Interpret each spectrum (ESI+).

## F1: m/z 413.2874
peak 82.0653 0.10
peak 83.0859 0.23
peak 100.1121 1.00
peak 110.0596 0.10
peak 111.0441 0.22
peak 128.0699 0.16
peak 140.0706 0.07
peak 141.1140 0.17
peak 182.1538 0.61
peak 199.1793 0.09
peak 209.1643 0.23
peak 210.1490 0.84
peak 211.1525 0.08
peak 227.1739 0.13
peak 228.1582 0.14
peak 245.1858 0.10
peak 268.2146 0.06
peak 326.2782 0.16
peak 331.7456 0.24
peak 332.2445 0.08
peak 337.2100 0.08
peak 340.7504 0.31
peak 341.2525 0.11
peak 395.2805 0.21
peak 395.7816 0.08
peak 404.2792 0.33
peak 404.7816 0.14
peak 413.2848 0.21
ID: By mass alone: 111.0441 C6H7O2+, 100.1121 C6H14N+, 83.0859 C6H11+.

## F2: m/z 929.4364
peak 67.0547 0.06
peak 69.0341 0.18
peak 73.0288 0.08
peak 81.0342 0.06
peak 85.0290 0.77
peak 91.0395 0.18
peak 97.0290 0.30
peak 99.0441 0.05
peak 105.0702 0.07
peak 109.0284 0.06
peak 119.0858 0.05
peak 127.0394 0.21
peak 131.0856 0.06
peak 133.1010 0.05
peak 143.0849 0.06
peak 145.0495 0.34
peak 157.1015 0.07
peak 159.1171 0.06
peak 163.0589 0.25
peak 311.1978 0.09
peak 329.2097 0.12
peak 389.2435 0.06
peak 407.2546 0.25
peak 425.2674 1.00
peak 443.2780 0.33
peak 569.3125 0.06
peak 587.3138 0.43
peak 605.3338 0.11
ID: Mass differences fit C12H20O10 to 605.3338. Likely formula C45H68O20 ([M+H]+, ion C45H69O20+). Class: Steroids and steroid derivatives.

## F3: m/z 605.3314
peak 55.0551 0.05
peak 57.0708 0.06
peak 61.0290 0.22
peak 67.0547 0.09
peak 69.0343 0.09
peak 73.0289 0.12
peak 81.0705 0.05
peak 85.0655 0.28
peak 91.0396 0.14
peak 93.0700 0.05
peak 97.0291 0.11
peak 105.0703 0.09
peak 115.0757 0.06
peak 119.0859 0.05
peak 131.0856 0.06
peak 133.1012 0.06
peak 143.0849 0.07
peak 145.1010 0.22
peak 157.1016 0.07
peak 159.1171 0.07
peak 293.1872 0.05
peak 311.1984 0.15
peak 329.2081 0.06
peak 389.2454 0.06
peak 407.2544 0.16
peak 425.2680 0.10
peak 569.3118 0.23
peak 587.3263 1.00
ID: Mass differences fit 2 H2O to 569.3118. Best ion formula, uncertain: C33H49O10+.

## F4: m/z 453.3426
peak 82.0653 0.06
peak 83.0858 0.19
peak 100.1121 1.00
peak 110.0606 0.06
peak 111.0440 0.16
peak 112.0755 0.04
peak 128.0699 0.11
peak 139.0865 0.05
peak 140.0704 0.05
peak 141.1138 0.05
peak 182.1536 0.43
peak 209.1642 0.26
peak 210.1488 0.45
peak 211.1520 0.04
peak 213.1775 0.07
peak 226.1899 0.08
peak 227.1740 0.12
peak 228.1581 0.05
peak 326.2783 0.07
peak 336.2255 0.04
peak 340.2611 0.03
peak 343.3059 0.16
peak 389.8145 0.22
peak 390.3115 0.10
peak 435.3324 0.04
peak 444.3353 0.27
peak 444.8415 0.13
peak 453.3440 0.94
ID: [M+H]+ of C24H44N4O4; a weak lead is O=C1CCCCC(=O)NCCCCCCNC(=O)CCCCC(=O)NCCCCCCN1 or something close to it.
Structure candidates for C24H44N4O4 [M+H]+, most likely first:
O=C1CCCCC(=O)NCCCCCCNC(=O)CCCCC(=O)NCCCCCCN1 (26%)
not listed (74%)

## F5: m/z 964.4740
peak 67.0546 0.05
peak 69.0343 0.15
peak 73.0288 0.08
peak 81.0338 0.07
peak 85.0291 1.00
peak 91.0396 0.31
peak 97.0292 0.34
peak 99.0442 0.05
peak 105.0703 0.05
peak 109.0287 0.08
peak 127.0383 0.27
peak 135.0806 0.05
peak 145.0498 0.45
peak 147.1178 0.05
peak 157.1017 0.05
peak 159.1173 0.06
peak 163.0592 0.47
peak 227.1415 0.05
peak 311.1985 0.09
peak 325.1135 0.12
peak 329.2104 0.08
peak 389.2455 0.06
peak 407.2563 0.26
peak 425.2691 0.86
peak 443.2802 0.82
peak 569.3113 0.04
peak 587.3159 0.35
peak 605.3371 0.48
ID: Best ion formula, uncertain: C45H74NO21+. Class: Steroids and steroid derivatives.

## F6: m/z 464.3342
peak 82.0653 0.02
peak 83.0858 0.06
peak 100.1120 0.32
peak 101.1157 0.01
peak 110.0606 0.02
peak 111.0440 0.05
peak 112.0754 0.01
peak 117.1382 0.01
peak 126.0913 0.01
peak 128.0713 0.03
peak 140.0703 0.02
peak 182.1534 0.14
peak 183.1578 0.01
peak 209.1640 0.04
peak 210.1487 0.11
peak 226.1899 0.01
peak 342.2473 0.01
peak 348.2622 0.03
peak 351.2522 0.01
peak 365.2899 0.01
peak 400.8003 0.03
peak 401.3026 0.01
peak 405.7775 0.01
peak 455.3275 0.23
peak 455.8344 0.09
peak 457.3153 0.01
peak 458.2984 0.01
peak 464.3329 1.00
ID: By mass alone: 128.0713 C6H10NO2+, 100.1120 C6H14N+, 83.0858 C6H11+.

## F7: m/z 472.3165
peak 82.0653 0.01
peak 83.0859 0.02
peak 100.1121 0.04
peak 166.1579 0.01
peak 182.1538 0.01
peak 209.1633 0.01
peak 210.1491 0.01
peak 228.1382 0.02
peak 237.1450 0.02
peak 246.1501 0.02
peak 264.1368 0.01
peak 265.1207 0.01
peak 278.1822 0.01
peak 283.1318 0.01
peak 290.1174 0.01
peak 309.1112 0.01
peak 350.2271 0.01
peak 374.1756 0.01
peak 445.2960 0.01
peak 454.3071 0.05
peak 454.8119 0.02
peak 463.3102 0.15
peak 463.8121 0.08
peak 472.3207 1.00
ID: Mass differences fit H2O to 454.3071. By mass alone: 100.1121 C6H14N+, 83.0859 C6H11+, 82.0653 C5H8N+.

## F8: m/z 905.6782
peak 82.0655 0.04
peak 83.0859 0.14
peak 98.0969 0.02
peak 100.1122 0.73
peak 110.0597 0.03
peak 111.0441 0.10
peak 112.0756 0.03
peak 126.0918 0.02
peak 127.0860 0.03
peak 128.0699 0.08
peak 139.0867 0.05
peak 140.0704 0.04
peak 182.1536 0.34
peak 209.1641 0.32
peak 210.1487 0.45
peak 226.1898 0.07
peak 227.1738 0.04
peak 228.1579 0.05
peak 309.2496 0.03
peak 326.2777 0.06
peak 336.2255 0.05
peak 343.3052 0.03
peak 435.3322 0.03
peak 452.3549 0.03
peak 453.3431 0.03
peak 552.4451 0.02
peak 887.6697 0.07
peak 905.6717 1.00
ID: By mass alone: 111.0441 C6H7O2+, 100.1122 C6H14N+, 83.0859 C6H11+.

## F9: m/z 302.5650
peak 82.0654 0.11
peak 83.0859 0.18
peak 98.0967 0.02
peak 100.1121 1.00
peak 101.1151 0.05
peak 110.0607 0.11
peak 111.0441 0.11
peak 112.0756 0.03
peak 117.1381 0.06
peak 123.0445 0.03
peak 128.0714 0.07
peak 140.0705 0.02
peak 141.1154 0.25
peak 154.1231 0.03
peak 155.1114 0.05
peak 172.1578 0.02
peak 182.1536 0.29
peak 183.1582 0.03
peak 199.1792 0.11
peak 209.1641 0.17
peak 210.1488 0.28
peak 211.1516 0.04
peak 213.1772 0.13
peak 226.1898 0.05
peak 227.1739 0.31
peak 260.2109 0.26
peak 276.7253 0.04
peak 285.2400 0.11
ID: By mass alone: 100.1121 C6H14N+, 83.0859 C6H11+, 82.0654 C5H8N+.

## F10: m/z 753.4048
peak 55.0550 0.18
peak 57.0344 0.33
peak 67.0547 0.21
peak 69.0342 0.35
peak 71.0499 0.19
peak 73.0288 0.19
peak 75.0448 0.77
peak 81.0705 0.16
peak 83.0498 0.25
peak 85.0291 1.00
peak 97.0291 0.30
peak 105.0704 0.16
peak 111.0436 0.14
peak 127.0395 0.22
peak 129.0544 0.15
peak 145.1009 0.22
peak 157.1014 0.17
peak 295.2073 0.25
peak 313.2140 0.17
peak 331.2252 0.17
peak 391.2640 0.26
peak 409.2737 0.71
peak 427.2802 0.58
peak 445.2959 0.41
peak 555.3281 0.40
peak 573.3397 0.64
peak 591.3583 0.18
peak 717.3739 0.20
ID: Best ion formula, uncertain: C39H61O14+. Class: Steroids and steroid derivatives.
Structure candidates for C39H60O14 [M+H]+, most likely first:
C=C1CCC2(OC1)OC1CC3C4CC=C5CC(OC6OC(CO)C(O)C(O)C6OC6OC(C)C(O)C(O)C6O)C(O)C(O)C5(C)C4CCC3(C)C1C2C (10%)
CC1CCC2(OC1)OC1CC3C(C)(CCC4C35C=CC3(CC(OC6OC(CO)C(O)C(O)C6OC6OC(C)C(O)C(O)C6O)CCC43C)OO5)C1C2C (4%)
not listed (86%)

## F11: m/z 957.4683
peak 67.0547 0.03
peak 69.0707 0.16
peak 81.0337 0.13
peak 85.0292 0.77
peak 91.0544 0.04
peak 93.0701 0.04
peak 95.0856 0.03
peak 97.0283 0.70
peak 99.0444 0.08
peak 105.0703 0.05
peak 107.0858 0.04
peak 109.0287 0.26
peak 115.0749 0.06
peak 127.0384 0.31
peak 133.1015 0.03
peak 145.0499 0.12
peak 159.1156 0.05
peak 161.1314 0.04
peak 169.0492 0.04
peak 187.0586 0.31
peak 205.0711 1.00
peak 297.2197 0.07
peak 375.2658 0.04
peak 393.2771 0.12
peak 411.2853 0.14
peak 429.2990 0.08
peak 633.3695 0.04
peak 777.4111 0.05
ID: Likely formula C47H72O20 ([M+H]+, ion C47H73O20+).

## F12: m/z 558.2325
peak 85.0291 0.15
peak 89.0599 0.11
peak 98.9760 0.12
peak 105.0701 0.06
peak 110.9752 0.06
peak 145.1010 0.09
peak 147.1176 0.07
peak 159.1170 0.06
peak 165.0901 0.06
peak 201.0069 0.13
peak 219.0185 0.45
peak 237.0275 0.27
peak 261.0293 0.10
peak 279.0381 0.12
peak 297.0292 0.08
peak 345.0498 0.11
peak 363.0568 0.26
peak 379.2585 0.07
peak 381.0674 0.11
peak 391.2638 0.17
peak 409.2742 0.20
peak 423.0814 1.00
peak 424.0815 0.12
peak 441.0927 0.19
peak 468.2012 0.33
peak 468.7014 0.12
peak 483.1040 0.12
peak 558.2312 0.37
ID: By mass alone: 145.1010 C11H13+, 89.0599 C4H9O2+, 85.0291 C4H5O2+.

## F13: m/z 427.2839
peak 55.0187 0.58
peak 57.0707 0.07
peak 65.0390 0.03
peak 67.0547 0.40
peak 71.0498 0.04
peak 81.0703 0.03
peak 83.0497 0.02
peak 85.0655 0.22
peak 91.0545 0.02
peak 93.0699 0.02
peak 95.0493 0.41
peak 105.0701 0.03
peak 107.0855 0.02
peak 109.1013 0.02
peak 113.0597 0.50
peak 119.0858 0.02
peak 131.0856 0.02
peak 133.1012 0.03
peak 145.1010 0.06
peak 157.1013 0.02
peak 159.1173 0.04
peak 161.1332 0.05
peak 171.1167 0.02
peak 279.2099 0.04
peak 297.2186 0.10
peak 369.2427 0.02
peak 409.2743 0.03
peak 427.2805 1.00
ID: By mass alone: 113.0597 C6H9O2+, 95.0493 C6H7O+, 67.0547 C5H7+.

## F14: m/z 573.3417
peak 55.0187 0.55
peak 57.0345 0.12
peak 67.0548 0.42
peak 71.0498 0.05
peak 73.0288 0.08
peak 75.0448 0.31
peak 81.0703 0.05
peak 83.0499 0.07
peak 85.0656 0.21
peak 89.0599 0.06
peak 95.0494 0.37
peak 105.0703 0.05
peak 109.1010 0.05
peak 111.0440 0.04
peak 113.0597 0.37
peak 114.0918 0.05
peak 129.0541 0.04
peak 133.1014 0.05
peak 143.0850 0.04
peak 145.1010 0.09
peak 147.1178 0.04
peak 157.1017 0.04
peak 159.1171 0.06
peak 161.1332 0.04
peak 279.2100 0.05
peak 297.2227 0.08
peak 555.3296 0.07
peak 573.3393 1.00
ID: By mass alone: 113.0597 C6H9O2+, 95.0494 C6H7O+, 67.0548 C5H7+.

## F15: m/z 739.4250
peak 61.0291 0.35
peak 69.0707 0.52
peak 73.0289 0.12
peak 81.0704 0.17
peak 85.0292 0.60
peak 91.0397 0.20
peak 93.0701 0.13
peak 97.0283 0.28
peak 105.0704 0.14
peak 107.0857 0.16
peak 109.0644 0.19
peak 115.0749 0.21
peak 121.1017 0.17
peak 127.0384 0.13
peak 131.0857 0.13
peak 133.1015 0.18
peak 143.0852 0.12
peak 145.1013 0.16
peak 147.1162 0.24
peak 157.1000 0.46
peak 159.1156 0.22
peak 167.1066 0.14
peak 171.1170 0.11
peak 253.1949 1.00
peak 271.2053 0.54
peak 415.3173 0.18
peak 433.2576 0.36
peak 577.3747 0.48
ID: Mass differences fit C6H10O5 to 577.3747. [M+H]+ of C39H62O13; a weak lead is Funkioside C, CC1CCC2(OC1)OC1CC3C4CC=C5CC(OC6OC(CO)C(OC7OC(CO)C(O)C(O)C7O)C(O)C6O)CCC5(C)C4CCC3(C)C1C2C or something close to it. Class: Steroids and steroid derivatives.
Structure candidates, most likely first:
Melongoside F, CC1CCC2(OC1)OC1CC3C4CC=C5CC(OC6OC(CO)C(O)C(O)C6OC6OC(CO)C(O)C(O)C6O)CCC5(C)C4CCC3(C)C1C2C as [M+H]+ (10%)
Funkioside C, CC1CCC2(OC1)OC1CC3C4CC=C5CC(OC6OC(CO)C(OC7OC(CO)C(O)C(O)C7O)C(O)C6O)CCC5(C)C4CCC3(C)C1C2C as [M+H]+ (5%)
CC(CCC1(O)OC2CC3C4CC=C5CC(OC6OC(CO)C(O)C(O)C6O)CCC5(C)C4CCC3(C)C2C1C)COC1OC(CO)C(O)C(O)C1O as [M+H-H2O]+ (5%)
not listed (80%)

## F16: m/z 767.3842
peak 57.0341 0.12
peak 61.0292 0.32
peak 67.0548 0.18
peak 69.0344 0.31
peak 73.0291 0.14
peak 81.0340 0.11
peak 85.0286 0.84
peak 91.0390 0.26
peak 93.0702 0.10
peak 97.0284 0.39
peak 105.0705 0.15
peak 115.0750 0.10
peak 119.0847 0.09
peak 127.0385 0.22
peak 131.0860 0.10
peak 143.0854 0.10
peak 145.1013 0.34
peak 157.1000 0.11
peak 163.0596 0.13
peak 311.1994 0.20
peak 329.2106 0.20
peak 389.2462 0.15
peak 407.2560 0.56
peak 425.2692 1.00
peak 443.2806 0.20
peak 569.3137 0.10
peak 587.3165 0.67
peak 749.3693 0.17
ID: Mass differences fit C12H20O10 to 443.2806. Best ion formula, uncertain: C39H59O15+.

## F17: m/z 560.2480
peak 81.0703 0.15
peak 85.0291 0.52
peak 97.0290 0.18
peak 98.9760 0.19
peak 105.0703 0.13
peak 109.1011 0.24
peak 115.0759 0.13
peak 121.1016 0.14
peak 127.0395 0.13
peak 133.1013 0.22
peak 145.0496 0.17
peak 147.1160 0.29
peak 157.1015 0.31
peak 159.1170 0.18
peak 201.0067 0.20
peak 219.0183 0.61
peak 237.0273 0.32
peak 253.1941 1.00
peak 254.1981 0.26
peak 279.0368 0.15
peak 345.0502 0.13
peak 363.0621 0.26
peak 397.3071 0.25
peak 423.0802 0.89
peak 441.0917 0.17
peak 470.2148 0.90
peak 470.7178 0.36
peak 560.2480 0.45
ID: By mass alone: 157.1015 C12H13+, 109.1011 C8H13+, 85.0291 C4H5O2+.

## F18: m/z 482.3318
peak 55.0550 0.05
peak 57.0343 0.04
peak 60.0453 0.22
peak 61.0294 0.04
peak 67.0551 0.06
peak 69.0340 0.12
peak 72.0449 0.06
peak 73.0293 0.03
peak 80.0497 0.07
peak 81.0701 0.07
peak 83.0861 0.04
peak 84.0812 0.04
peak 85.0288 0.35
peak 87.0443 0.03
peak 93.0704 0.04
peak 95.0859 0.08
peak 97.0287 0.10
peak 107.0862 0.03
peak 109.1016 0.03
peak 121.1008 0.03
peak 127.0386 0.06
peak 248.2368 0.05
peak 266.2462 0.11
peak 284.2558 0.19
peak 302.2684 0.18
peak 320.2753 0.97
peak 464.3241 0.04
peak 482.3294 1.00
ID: Mass differences fit C6H12O6 to 302.2684. By mass alone: 97.0287 C5H5O2+, 85.0288 C4H5O2+, 69.0340 C4H5O+.

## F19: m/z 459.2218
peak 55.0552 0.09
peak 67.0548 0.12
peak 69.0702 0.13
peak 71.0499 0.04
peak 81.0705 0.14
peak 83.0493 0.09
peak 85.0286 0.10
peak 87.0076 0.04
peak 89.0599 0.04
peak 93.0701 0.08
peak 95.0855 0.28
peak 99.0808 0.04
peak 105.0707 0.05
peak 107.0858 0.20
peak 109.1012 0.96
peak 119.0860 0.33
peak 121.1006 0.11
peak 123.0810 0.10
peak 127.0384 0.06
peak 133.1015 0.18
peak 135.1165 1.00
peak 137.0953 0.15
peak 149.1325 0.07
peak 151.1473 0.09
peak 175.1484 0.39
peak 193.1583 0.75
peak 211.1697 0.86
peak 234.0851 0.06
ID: Mass differences fit C12H20O10 to 135.1165. [M+H]+ of C22H34O10; a weak lead is CC1=CC(=O)CC(C)(C)C1CCC(C)OC1OC(COC(=O)CC(=O)O)C(O)C(O)C1O or something close to it.
Structure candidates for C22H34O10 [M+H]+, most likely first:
CC1=CC(=O)CC(C)(C)C1CCC(C)OC1OC(COC(=O)CC(=O)O)C(O)C(O)C1O (69%)
not listed (31%)
